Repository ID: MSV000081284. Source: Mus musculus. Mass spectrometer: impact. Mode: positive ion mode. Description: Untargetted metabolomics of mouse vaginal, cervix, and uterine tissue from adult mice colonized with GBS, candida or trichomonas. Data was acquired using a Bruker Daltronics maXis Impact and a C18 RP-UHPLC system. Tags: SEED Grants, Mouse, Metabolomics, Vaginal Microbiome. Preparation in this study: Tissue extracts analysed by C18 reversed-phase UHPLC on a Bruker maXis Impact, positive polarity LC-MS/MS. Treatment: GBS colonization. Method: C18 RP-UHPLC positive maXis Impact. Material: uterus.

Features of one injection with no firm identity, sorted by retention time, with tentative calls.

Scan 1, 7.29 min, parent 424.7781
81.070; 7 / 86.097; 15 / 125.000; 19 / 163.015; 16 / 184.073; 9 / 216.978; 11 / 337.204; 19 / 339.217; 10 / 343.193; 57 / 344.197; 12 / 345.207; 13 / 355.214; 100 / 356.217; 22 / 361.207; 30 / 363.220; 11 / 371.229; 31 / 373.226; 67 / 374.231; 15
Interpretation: Not annotated.

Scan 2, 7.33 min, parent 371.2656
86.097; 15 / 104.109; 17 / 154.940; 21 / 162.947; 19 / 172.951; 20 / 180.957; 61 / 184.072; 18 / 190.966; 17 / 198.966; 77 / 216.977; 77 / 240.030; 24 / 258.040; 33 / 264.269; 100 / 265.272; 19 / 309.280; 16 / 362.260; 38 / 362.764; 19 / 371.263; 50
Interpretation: No annotation.

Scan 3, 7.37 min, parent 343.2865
86.098; 7 / 124.999; 7 / 184.074; 23 / 229.072; 6 / 247.086; 12 / 264.266; 12 / 283.263; 100 (C18H35O2+ (C2H4O2 lost)) / 284.269; 21 / 285.268; 4 / 331.215; 6 / 341.267; 16
Interpretation: Ion formula probably C20H39O4+. Confidence 0.65.
Structure candidates for C20H38O4 [M+H]+, most likely first: 2-acetyloxyethyl hexadecanoate, CCCCCCCCCCCCCCCC(=O)OCCOC(C)=O (in silico), p=18% | something else, p=82%

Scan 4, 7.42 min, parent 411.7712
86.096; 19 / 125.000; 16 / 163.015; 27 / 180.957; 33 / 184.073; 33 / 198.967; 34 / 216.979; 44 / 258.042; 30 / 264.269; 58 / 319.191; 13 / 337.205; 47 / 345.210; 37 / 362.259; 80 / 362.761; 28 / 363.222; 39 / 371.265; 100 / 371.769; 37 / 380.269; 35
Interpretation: No confident match or formula.

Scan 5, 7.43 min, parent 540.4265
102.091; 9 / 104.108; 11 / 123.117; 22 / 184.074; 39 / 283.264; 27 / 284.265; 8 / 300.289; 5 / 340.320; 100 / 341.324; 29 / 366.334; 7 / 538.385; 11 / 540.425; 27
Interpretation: Not annotated.

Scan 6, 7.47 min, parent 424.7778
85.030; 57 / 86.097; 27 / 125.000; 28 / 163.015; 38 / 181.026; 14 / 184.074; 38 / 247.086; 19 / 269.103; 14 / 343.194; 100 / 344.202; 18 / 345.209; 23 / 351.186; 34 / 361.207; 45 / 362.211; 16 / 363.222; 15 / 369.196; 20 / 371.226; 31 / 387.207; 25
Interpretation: Not annotated.

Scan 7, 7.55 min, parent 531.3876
102.091; 2 / 311.294; 17 (C20H39O2+) / 312.298; 2 / 371.770; 1 / 408.343; 1 / 531.387; 100 (C27H56NaO8+ (precursor))
Interpretation: Ion C27H56NaO8+, likely [M+Na]+ of C27H56O8; structure open. Likely class: Organooxygen compounds. This ion alone may not settle the call. Confidence 0.70.

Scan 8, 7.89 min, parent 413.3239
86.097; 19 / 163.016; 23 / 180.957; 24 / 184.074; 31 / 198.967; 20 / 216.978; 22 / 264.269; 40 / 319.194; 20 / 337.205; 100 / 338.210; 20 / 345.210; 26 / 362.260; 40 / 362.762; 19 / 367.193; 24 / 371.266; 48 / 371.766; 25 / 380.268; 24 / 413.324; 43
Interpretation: Not annotated.

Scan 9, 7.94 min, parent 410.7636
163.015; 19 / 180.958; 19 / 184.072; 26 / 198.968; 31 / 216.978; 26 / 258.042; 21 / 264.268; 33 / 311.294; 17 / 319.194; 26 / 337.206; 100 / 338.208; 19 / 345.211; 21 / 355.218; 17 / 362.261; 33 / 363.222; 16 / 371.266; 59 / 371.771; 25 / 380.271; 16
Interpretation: No annotation.

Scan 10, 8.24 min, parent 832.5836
86.097; 6 (C5H12N+) / 146.982; 15 (C2H5NaO4P+) / 184.074; 100 / 185.077; 5 / 645.485; 4 / 646.490; 7 / 649.519; 17 / 650.521; 6 / 770.486; 5 / 773.513; 12 (C43H75NaO8P+ (C3H9N lost)) / 774.515; 7 / 829.555; 7 / 830.559; 5 / 832.587; 23 (C46H84NNaO8P+ (precursor))
Interpretation: Ion formula probably C46H84NNaO8P+. Likely class: Glycerophospholipids. Confidence 0.61.

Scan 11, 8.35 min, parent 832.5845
86.097; 7 (C5H12N+) / 146.982; 36 (C2H5NaO4P+) / 184.073; 100 / 185.076; 5 / 627.534; 6 / 645.487; 10 / 646.490; 17 / 647.494; 6 / 649.518; 32 / 650.522; 14 / 769.479; 6 / 770.484; 14 / 773.512; 25 (C43H75NaO8P+ (C3H9N lost)) / 774.515; 13 (C43H76NaO8P+•) / 828.553; 6 / 829.556; 20 / 830.561; 9 / 832.586; 46 (C46H84NNaO8P+ (precursor))
Interpretation: Ion formula probably C46H84NNaO8P+. Likely class: Glycerophospholipids. Confidence 0.61.

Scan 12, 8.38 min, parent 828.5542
86.097; 12 (C5H12N+) / 146.982; 68 (C2H5NaO4P+) / 164.992; 5 (C2H7NaO5P+) / 184.073; 87 / 623.505; 18 / 624.510; 8 / 627.536; 9 / 645.487; 86 / 646.490; 41 / 647.495; 10 / 649.518; 37 / 650.522; 11 / 769.480; 73 (C43H71NaO8P+ (C3H9N lost)) / 770.484; 41 (C43H72NaO8P+•) / 771.489; 10 / 773.511; 33 / 774.514; 11 / 828.553; 100 (C46H80NNaO8P+ (precursor))
Interpretation: Composition C46H80NNaO8P+; not identified further. Likely class: Glycerophospholipids. This scan alone may not settle the call. Confidence 0.96.

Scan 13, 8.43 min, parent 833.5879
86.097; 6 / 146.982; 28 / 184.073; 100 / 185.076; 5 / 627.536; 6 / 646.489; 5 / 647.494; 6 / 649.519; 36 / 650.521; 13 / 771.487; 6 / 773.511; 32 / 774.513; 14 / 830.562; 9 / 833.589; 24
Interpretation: Ion formula probably C46H84NNaO8P+. What was isolated is the M+1 isotope of that ion. Confidence 0.69.

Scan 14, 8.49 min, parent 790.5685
146.982; 12 (C2H5NaO4P+) / 184.073; 100 / 185.077; 6 / 731.499; 11 (C41H73NaO7P+ (C3H9N lost)) / 732.501; 7 / 733.515; 7 (C41H75NaO7P+ (C3H7N lost)) / 790.568; 16 (C44H82NNaO7P+ (precursor))
Interpretation: Ion formula probably C44H82NNaO7P+. Likely class: Glycerophospholipids. Confidence 0.74.

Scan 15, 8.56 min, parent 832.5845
86.097; 7 (C5H12N+) / 146.982; 33 (C2H5NaO4P+) / 184.073; 100 / 185.077; 6 / 645.487; 9 / 646.491; 14 / 647.497; 8 / 649.519; 22 / 650.522; 10 / 769.479; 5 / 770.483; 11 / 771.492; 6 / 773.511; 17 (C43H75NaO8P+ (C3H9N lost)) / 774.513; 9 / 828.554; 6 / 829.557; 14 / 830.566; 11 / 832.584; 32 (C46H84NNaO8P+ (precursor))
Interpretation: Ion formula probably C46H84NNaO8P+. Likely class: Glycerophospholipids. Confidence 0.61.
